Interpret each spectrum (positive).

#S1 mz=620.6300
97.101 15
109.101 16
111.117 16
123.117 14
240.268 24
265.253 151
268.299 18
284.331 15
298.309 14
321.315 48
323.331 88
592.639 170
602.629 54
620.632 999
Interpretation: Likely inorganic or metal-containing ion. This scan alone may not settle the call. RT 66.4 min.

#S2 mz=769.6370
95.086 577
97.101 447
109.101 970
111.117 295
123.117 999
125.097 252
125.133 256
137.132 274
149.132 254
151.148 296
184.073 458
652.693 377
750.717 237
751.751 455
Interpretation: Small ions: 151.148 C11H19+, 149.132 C11H17+, 137.132 C10H17+, 125.133 C9H17+, 125.097 C8H13O+, 123.117 C9H15+, 111.117 C8H15+, 109.101 C8H13+, 97.101 C7H13+, 95.086 C7H11+. RT 66.4 min.

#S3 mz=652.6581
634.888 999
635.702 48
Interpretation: Composition C42H86NO3+; not identified further. This scan alone may not settle the call. Some main peaks are unassigned, so the spectrum may be mixed. RT 66.4 min.

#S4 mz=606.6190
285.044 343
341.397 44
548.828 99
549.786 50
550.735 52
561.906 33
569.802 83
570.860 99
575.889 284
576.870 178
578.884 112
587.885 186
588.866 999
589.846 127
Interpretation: Likely inorganic or metal-containing ion. RT 66.5 min.

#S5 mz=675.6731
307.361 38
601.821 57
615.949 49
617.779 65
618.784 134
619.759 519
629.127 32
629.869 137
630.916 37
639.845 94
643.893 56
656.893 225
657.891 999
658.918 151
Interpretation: Likely inorganic or metal-containing ion. RT 66.5 min.

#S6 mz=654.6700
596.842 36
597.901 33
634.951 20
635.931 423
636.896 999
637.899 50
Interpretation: Likely inorganic or metal-containing ion. RT 66.5 min.

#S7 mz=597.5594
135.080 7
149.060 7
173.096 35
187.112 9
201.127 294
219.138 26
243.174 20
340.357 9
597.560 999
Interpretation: Formula candidates: C41H73O2+ (90% of fragment height). If right, neutral C41H72O2, [M+H]+. Assuming C41H73O2+: fragment formulas: 243.174 C17H23O+, 219.138 C14H19O2+, 201.127 C14H17O+, 173.096 C12H13O+. RT 66.6 min.

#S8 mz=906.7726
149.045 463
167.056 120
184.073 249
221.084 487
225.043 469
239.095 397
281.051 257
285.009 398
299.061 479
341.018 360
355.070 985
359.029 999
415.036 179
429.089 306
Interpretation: No confident match or formula. RT 66.6 min.

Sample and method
Species: Homo sapiens
MS platform: LTQ Orbitrap Velos
Run details: material: primary human airway epithelial cells; treatment: icMERS-CoV infection; time: 12 h; method: lipidomics LC-MS/MS positive mode, HSS T3 column, LTQ Orbitrap Velos
Data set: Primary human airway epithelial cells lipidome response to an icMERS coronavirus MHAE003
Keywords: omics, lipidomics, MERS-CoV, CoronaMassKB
